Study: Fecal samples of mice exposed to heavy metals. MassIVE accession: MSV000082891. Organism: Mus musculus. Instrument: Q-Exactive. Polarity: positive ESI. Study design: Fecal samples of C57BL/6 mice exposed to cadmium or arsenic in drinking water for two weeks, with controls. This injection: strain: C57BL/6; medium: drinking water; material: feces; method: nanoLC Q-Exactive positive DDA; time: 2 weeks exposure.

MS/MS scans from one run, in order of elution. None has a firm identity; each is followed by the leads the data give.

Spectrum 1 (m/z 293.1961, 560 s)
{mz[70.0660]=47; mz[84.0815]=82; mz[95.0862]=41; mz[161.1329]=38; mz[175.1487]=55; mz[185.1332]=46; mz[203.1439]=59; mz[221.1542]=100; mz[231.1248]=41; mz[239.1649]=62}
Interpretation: Losses from the precursor: 3 H2O to 239.1649. By mass alone: 84.0815 C5H10N+, 70.0660 C4H8N+. Possible markers: 84.0815 (lysine or pipecolate immonium), 70.0660 (proline immonium).

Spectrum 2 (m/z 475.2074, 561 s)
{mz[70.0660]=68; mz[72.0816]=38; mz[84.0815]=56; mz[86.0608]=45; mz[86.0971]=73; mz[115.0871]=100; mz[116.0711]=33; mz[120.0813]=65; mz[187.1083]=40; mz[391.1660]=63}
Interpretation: By mass alone: 120.0813 C8H10N+, 116.0711 C5H10NO2+, 115.0871 C5H11N2O+, 86.0971 C5H12N+, 86.0608 C4H8NO+, 84.0815 C5H10N+, 72.0816 C4H10N+, 70.0660 C4H8N+. Possible markers: 120.0813 (phenylalanine immonium), 86.0971 (leucine or isoleucine immonium), 84.0815 (lysine or pipecolate immonium). Tentative formulas, best first: C24H31N2O8+ (score 0.31, explains 93%).

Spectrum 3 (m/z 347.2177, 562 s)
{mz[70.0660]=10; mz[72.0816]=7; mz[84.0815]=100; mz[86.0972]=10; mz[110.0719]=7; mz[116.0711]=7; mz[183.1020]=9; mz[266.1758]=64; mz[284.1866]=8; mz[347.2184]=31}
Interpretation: Ion C16H31N2O6+, likely [M+H]+ of C16H30N2O6; structure open.
Peaks: 347.2184: C16H31N2O6+ (precursor); 284.1866: C15H26NO4+ (loss of CH5NO2); 266.1758: C15H24NO3+ (loss of CH7NO3); 183.1020: C10H15O3+; 116.0711: C5H10NO2+; 86.0972: C5H12N+; 84.0815: C5H10N+; 72.0816: C4H10N+; 70.0660: C4H8N+

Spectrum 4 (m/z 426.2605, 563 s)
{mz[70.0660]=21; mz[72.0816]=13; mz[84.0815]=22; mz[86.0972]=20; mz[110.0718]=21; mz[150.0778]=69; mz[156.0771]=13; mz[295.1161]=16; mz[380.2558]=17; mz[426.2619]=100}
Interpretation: Losses from the precursor: CH2O2 to 380.2558. By mass alone: 156.0771 C6H10N3O2+, 110.0718 C5H8N3+, 86.0972 C5H12N+, 84.0815 C5H10N+, 72.0816 C4H10N+, 70.0660 C4H8N+. Possible markers: 110.0718 (histidine immonium), 84.0815 (lysine or pipecolate immonium), 70.0660 (proline immonium).

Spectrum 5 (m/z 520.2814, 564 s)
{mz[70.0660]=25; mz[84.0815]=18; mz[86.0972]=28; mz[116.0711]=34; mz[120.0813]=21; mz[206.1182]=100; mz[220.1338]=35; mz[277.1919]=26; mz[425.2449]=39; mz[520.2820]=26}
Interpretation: By mass alone: 120.0813 C8H10N+, 116.0711 C5H10NO2+, 86.0972 C5H12N+, 84.0815 C5H10N+, 70.0660 C4H8N+. Possible markers: 120.0813 (phenylalanine immonium), 86.0972 (leucine or isoleucine immonium), 84.0815 (lysine or pipecolate immonium). Tentative formulas, best first: C30H38N3O5+ (score 0.27, explains 92%).

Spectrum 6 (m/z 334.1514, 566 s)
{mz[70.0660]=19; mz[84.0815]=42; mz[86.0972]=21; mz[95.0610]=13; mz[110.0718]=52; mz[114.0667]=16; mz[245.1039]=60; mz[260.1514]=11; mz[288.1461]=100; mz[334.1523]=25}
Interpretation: Ion formula probably C15H20N5O4+.
Peaks: 334.1523: C15H20N5O4+ (precursor); 288.1461: C14H18N5O2+ (loss of CH2O2); 260.1514: C13H18N5O+ (loss of C2H2O3); 245.1039: C12H13N4O2+ (loss of C3H7NO2); 114.0667: C4H8N3O+; 110.0718: C5H8N3+; 95.0610: C5H7N2+; 86.0972: C5H12N+; 84.0815: C5H10N+; 70.0660: C4H8N+

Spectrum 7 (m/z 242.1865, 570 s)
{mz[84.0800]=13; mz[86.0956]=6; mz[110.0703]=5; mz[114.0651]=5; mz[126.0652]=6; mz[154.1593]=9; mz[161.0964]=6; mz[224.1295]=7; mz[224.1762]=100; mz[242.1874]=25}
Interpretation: Ion formula probably C12H24N3O2+. The call may need more than this one scan.
Peaks: 242.1874: C12H24N3O2+ (precursor); 224.1762: C12H22N3O+ (loss of H2O); 154.1593: C10H20N+ (loss of C2H4N2O2)

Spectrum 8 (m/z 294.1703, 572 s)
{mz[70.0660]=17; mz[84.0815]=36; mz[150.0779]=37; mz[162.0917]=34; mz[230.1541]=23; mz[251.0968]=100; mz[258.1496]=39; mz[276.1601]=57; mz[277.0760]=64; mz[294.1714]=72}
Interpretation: Composition C16H24NO4+; not identified further.
Peaks: 294.1714: C16H24NO4+ (precursor); 276.1601: C16H22NO3+ (loss of H2O); 258.1496: C16H20NO2+ (loss of 2 H2O); 230.1541: C15H20NO+ (loss of CH2O2 + H2O); 162.0917: C10H12NO+; 84.0815: C5H10N+; 70.0660: C4H8N+

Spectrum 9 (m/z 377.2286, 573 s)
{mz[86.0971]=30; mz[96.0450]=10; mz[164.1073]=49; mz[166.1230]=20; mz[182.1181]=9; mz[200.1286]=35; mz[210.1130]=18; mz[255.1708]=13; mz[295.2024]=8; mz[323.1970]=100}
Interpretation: Ion C17H33N2O7+, likely [M+H]+ of C17H32N2O7; structure open.
Peaks: 323.1970: C17H27N2O4+ (loss of 3 H2O); 295.2024: C16H27N2O3+ (loss of CH6O4); 255.1708: C13H23N2O3+; 200.1286: C10H18NO3+; 182.1181: C10H16NO2+; 166.1230: C10H16NO+; 164.1073: C10H14NO+; 96.0450: C5H6NO+; 86.0971: C5H12N+

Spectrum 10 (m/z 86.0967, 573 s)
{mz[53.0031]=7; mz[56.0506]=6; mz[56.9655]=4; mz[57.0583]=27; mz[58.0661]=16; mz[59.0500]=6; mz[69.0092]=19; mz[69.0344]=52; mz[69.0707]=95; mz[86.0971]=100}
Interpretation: Ion formula probably C5H12N+. Possibly formed in the source.
Peaks: 86.0971: C5H12N+ (precursor); 69.0707: C5H9+ (loss of NH3); 58.0661: C3H8N+ (loss of C2H4); 56.0506: C3H6N+ (loss of C2H6)

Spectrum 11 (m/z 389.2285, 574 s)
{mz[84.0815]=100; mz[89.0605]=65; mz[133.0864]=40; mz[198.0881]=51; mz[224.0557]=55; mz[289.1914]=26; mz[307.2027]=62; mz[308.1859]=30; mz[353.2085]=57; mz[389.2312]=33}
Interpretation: Ion C18H33N2O7+, likely [M+H]+ of C18H32N2O7; structure open. Likely class: Carboxylic acids and derivatives. This scan alone may not settle the call.
Peaks: 389.2312: C18H33N2O7+ (precursor); 353.2085: C18H29N2O5+ (loss of 2 H2O); 308.1859: C17H26NO4+ (loss of CH7NO3); 307.2027: C17H27N2O3+ (loss of CH6O4); 289.1914: C17H25N2O2+; 133.0864: C6H13O3+; 89.0605: C4H9O2+; 84.0815: C5H10N+

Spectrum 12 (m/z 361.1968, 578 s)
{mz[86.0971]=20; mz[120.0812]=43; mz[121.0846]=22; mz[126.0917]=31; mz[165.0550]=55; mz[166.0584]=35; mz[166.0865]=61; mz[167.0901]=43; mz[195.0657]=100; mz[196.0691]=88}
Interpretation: By mass alone: 120.0812 C8H10N+, 86.0971 C5H12N+. Possible markers: 120.0812 (phenylalanine immonium), 86.0971 (leucine or isoleucine immonium).

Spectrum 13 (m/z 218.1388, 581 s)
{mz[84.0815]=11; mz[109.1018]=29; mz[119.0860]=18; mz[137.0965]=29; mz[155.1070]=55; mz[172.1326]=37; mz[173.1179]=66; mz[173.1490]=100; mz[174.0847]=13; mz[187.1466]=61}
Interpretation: Composition C10H20NO4+; not identified further.
Peaks: 173.1179: C9H17O3+ (loss of CH3NO); 155.1070: C9H15O2+ (loss of CH5NO2); 137.0965: C9H13O+ (loss of CH7NO3); 119.0860: C9H11+ (loss of CH9NO4); 109.1018: C8H13+; 84.0815: C5H10N+

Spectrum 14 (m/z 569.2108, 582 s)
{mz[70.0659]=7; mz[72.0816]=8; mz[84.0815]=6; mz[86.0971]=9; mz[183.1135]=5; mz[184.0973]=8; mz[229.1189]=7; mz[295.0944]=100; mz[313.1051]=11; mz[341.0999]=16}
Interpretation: By mass alone: 86.0971 C5H12N+, 84.0815 C5H10N+, 72.0816 C4H10N+, 70.0659 C4H8N+. Tentative formulas, best first: C24H33N4O12+ (score 0.09, explains 100%).

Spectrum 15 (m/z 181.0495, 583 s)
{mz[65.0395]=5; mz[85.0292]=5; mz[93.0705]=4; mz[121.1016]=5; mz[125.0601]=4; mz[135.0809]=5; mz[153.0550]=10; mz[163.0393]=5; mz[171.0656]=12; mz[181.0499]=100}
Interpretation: Tentatively Syringic acid, COc1cc(C(=O)O)cc(OC)c1O (C9H10O5, [M+H-H2O]+).
Structure candidates for C9H10O5 [M+H-H2O]+, most likely first: Syringic acid, COc1cc(C(=O)O)cc(OC)c1O 54%; 3-Hydroxy-4,5-dimethoxybenzoic acid, COc1cc(C(=O)O)cc(O)c1OC 4%; other 42%
Peaks: 181.0499: C9H9O4+ (precursor); 163.0393: C9H7O3+ (loss of H2O); 153.0550: C8H9O3+ (loss of CO); 125.0601: C7H9O2+ (loss of C2O2); 93.0705: C7H9+ (loss of C2O4); 85.0292: C4H5O2+ (loss of C5H4O2); 65.0395: C5H5+

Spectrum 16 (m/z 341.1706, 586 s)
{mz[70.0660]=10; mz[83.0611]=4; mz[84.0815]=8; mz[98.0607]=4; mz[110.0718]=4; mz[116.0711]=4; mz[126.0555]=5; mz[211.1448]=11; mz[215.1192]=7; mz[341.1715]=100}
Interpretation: Ion formula probably C16H25N2O6+. This ion alone may not settle the call.
Peaks: 341.1715: C16H25N2O6+ (precursor); 215.1192: C13H15N2O+; 211.1448: C11H19N2O2+; 126.0555: C6H8NO2+; 116.0711: C5H10NO2+; 98.0607: C5H8NO+; 84.0815: C5H10N+; 83.0611: C4H7N2+; 70.0660: C4H8N+

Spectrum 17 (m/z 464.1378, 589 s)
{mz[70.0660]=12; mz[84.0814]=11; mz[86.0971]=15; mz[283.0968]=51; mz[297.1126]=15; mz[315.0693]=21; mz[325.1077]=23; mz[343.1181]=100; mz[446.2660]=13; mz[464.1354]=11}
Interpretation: By mass alone: 86.0971 C5H12N+, 84.0814 C5H10N+, 70.0660 C4H8N+. Possible markers: 86.0971 (leucine or isoleucine immonium).

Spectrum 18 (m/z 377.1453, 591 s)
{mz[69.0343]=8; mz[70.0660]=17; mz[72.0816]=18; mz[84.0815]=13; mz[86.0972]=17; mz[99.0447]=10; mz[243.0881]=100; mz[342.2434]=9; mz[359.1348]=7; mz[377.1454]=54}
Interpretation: [M+H]+ of C17H20N4O6; probably Riboflavin, Cc1cc2nc3c(=O)[nH]c(=O)nc-3n(CC(O)C(O)C(O)CO)c2cc1C or a near isomer.
Structure candidates for C17H20N4O6 [M+H]+, most likely first: Riboflavin, Cc1cc2nc3c(=O)[nH]c(=O)nc-3n(CC(O)C(O)C(O)CO)c2cc1C 47%; Cc1cc2nc3[nH]c(=O)n(CC(O)C(O)C(O)CO)c(=O)c3nc2cc1C 7%; Cc1cc2nc(-c3nnco3)c(=O)n(CC(O)C(O)C(O)CO)c2cc1C 7%; Cc1cccc2c1nc1c(=O)n(C)c(=O)nc-1n2CC(O)C(O)C(O)CO 4%; other 35%
Peaks: 377.1454: C17H21N4O6+ (precursor); 99.0447: C5H7O2+; 86.0972: C5H12N+; 84.0815: C5H10N+; 72.0816: C4H10N+; 70.0660: C4H8N+; 69.0343: C4H5O+

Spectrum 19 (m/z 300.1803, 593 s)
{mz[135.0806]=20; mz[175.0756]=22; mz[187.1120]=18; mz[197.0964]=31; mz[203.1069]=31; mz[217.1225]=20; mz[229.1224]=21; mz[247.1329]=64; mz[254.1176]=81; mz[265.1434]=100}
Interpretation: Ion C15H26NO5+, likely [M+NH4]+ of C15H22O5; structure open.
Peaks: 247.1329: C15H19O3+ (loss of 2 H2O + NH3); 229.1224: C15H17O2+ (loss of H9NO3); 217.1225: C14H17O2+ (loss of CH9NO3); 203.1069: C13H15O2+ (loss of C2H11NO3); 197.0964: C14H13O+; 187.1120: C13H15O+; 135.0806: C9H11O+

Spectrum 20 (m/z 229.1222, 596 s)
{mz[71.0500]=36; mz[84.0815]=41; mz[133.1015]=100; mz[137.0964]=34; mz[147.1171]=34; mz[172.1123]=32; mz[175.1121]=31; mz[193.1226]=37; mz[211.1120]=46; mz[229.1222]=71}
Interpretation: Losses from the precursor: H2O to 211.1120. By mass alone: 172.1123 C12H14N+, 147.1171 C11H15+, 133.1015 C10H13+, 84.0815 C5H10N+, 71.0500 C4H7O+. Possible markers: 84.0815 (lysine or pipecolate immonium).

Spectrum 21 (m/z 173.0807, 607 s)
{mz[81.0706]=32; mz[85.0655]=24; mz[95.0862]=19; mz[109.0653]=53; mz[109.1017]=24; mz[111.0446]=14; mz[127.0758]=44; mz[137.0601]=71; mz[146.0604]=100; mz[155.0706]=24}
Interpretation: Composition C8H13O4+; not identified further. Possibly formed in the source.
Peaks: 155.0706: C8H11O3+ (loss of H2O); 137.0601: C8H9O2+ (loss of 2 H2O); 127.0758: C7H11O2+ (loss of CH2O2); 111.0446: C6H7O2+ (loss of C2H6O2); 109.0653: C7H9O+ (loss of CH2O2 + H2O); 95.0862: C7H11+ (loss of CH2O4); 85.0655: C5H9O+ (loss of C3H4O3); 81.0706: C6H9+ (loss of C2H4O4)

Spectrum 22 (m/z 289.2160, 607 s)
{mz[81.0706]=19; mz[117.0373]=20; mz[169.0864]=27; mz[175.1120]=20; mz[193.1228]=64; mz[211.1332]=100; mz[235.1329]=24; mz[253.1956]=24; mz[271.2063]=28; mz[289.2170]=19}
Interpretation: Losses from the precursor: H2O to 271.2063, 2 H2O to 253.1956. By mass alone: 81.0706 C6H9+.

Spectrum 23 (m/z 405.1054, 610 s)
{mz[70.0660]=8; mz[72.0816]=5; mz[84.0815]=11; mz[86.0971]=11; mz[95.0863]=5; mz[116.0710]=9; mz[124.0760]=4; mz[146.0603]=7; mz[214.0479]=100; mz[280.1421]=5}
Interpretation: By mass alone: 116.0710 C5H10NO2+, 95.0863 C7H11+, 86.0971 C5H12N+, 84.0815 C5H10N+, 72.0816 C4H10N+, 70.0660 C4H8N+. Tentative formulas, best first: C18H21N4O3S2+ (score 0.37, explains 96%); C17H17N4O8+ (score 0.12, explains 96%).

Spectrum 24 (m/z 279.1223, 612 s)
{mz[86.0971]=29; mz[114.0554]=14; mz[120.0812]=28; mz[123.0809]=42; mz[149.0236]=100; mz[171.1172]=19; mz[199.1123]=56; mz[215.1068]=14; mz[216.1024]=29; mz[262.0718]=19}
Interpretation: Losses from the precursor: CH2O2 + H2O to 215.1068. By mass alone: 171.1172 C13H15+, 120.0812 C8H10N+, 114.0554 C5H8NO2+, 86.0971 C5H12N+. Possible markers: 120.0812 (phenylalanine immonium), 86.0971 (leucine or isoleucine immonium).

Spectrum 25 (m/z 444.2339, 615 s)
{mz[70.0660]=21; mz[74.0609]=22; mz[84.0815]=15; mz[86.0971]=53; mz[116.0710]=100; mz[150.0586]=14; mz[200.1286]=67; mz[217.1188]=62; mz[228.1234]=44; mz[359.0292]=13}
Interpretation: Tentative formulas, best first: C20H34N3O8+ (score 0.55, explains 82%). The first would be C20H33N3O8 as [M+H]+. Under C20H34N3O8+: fragments: 228.1234 C11H18NO4+, 217.1188 C9H17N2O4+, 200.1286 C10H18NO3+, 116.0710 C5H10NO2+, 86.0971 C5H12N+, 84.0815 C5H10N+, 74.0609 C3H8NO+, 70.0660 C4H8N+.

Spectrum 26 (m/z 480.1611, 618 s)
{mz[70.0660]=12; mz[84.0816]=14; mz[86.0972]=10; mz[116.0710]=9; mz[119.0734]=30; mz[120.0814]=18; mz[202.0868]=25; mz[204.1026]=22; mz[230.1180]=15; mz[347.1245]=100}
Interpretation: By mass alone: 120.0814 C8H10N+, 116.0710 C5H10NO2+, 86.0972 C5H12N+, 84.0816 C5H10N+, 70.0660 C4H8N+. Possible markers: 120.0814 (phenylalanine immonium). Tentative formulas, best first: C21H26N3O10+ (score 0.23, explains 100%).

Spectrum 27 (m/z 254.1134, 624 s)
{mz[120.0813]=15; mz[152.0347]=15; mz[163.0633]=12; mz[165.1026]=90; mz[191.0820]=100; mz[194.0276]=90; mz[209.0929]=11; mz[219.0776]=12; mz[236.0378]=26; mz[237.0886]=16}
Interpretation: Ion C11H16N3O4+, likely [M+H]+ of C11H15N3O4; structure open. This scan alone may not settle the call.
Peaks: 237.0886: C11H13N2O4+ (loss of NH3); 219.0776: C11H11N2O3+ (loss of H2O + NH3); 209.0929: C10H13N2O3+ (loss of CH3NO); 191.0820: C10H11N2O2+ (loss of CH5NO2); 165.1026: C9H13N2O+ (loss of C2H3NO3); 163.0633: C9H9NO2+•; 152.0347: C7H6NO3+; 120.0813: C8H10N+

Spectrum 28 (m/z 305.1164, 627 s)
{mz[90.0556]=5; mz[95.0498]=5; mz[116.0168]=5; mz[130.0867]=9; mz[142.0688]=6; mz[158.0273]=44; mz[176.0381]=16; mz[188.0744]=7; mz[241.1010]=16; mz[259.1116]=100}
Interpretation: Losses from the precursor: CH2O2 to 259.1116, CH2O2 + H2O to 241.1010. Tentative formulas, best first: C12H21N2O5S+ (score 0.53, explains 100%). The first would be C12H20N2O5S as [M+H]+. Under C12H21N2O5S+: main product ions: 259.1116 C11H19N2O3S+, 241.1010 C11H17N2O2S+, 188.0744 C8H14NO2S+, 176.0381 C6H10NO3S+, 158.0273 C6H8NO2S+, 142.0688 C7H12NS+, 130.0867 C6H12NO2+, 116.0168 C4H6NOS+, 95.0498 C6H7O+, 90.0556 C3H8NO2+.

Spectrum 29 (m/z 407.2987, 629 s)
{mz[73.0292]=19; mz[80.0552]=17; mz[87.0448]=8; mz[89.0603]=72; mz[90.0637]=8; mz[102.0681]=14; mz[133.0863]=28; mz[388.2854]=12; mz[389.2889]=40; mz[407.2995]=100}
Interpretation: Losses from the precursor: H2O to 389.2889. By mass alone: 89.0603 C4H9O2+, 87.0448 C4H7O2+, 73.0292 C3H5O2+. Possible markers: 89.0603 (polyethylene glycol unit).

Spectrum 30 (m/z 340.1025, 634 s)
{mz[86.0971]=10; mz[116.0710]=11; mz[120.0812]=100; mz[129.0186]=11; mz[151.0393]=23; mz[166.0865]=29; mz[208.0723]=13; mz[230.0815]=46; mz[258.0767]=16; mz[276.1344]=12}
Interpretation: Ion formula probably C15H18NO8+.
Peaks: 258.0767: C14H12NO4+ (loss of CH6O4); 230.0815: C13H12NO3+; 166.0865: C9H12NO2+; 151.0393: C8H7O3+; 129.0186: C5H5O4+; 120.0812: C8H10N+; 116.0710: C5H10NO2+; 86.0971: C5H12N+
